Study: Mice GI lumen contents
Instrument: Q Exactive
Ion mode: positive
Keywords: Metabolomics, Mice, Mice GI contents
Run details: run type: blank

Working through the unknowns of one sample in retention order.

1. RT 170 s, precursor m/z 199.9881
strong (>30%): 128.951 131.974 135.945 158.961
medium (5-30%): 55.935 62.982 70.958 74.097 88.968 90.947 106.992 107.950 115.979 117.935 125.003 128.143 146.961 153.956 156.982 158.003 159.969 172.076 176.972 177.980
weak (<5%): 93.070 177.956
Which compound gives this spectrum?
Reads as inorganic or metal-containing ion. Estimated probability 0.80.

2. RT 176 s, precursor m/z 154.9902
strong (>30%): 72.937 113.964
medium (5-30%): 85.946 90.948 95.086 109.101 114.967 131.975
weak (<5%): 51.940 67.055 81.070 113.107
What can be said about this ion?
Reads as inorganic or metal-containing ion. Estimated probability 0.80.

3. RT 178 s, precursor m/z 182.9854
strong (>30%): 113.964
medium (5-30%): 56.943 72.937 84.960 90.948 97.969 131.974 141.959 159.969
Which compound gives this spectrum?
Reads as inorganic or metal-containing ion. Estimated probability 0.80.

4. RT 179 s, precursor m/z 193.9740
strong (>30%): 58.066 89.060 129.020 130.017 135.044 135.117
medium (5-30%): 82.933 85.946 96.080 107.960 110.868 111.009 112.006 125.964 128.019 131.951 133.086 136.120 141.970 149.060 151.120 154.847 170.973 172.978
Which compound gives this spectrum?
No formula scored well. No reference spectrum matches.

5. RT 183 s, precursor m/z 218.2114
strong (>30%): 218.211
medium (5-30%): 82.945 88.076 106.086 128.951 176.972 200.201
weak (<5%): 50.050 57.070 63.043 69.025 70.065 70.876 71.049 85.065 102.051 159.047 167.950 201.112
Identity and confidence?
Mass differences fit H2O to 200.201. Main product ions: 200.201 C12H26NO+, 106.086 C4H12NO2+, 88.076 C4H10NO+, 71.049 C4H7O+. Likely formula C12H27NO2 ([M+H]+, ion C12H28NO2+).

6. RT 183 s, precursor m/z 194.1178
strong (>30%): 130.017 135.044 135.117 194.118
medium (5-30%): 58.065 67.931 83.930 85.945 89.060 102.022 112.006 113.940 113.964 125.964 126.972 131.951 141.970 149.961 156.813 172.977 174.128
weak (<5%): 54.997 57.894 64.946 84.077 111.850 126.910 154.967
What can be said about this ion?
Mass differences fit C3H9N to 135.044. Best ion formula, uncertain: C11H16NO2+. A better scan would help confirm this.

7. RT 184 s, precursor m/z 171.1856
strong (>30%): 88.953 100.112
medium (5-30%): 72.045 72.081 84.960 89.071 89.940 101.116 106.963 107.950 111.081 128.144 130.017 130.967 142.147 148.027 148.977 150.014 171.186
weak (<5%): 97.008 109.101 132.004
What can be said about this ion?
Main product ions: 128.144 C8H18N+, 100.112 C6H14N+, 72.081 C4H10N+. Likely formula C10H22N2 ([M+H]+, ion C10H23N2+). Estimated probability 0.77.

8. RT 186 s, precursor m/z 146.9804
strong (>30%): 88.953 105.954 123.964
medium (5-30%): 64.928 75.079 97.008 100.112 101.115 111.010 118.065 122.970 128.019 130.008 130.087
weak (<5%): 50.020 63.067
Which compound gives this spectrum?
Reads as inorganic or metal-containing ion. Estimated probability 0.80.

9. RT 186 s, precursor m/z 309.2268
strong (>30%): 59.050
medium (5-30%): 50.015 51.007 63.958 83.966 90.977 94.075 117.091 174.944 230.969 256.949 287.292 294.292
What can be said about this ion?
Peaks explained: 117.091 C6H13O2+, 59.050 C3H7O+, 51.007 H3O3+. [M+H]+ of C15H32O6, probably PPG (5), CC(O)COC(C)COC(C)COC(C)COC(C)CO. Estimated probability 0.76.
Possible structures for C15H32O6 [M+H]+ (probability): PPG (5), CC(O)COC(C)COC(C)COC(C)COC(C)CO, p=0.76; other, p=0.24

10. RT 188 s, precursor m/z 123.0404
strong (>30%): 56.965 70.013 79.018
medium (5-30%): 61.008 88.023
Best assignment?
Likely magnesium adduct ion: MgC4H7N2O+. Estimated probability 0.75.

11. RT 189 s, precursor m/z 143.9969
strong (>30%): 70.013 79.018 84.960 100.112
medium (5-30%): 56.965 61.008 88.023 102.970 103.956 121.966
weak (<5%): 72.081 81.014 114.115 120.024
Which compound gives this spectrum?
Reads as inorganic or metal-containing ion. A better scan would help confirm this. Estimated probability 0.78.

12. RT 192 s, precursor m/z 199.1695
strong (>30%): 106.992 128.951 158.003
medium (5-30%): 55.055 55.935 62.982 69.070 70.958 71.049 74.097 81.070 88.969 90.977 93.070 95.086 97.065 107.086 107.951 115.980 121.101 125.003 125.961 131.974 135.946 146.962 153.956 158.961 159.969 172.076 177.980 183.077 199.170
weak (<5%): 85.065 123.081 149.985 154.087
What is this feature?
Main product ions: 97.065 C6H9O+, 95.086 C7H11+, 93.070 C7H9+, 81.070 C6H9+, 71.049 C4H7O+, 69.070 C5H9+. Likely formula C12H22O2 ([M+H]+, ion C12H23O2+). Much of the strong signal is not assigned to this ion.

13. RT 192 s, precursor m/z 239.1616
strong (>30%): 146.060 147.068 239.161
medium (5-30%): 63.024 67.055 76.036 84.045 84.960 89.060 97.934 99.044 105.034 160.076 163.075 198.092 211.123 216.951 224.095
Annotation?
Best ion formula, uncertain: C12H24NaO3+. This spectrum alone may not be enough to confirm it.

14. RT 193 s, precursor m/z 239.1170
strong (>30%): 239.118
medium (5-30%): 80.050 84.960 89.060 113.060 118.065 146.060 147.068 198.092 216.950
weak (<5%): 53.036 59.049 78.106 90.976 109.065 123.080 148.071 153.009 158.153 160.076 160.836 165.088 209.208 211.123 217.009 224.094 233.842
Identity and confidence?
Mass differences fit CO to 211.123. Likely formula C15H14N2O ([M+H]+, ion C15H15N2O+). A better scan would help confirm this. Estimated probability 0.79.
Possible structures for C15H14N2O [M+H]+ (probability): 1-methyl-3-(pyridin-4-ylmethyl)-3H-indol-2-one, CN1C(=O)C(Cc2ccncc2)c2ccccc21, p=0.08; 1-methyl-3-(pyridin-3-ylmethyl)-3H-indol-2-one, CN1C(=O)C(Cc2cccnc2)c2ccccc21, p=0.03; other, p=0.89

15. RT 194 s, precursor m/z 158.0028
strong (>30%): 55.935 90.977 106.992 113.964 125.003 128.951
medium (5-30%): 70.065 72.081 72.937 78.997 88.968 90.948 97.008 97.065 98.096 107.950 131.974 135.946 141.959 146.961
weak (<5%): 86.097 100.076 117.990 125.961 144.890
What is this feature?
No formula scored well. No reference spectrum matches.
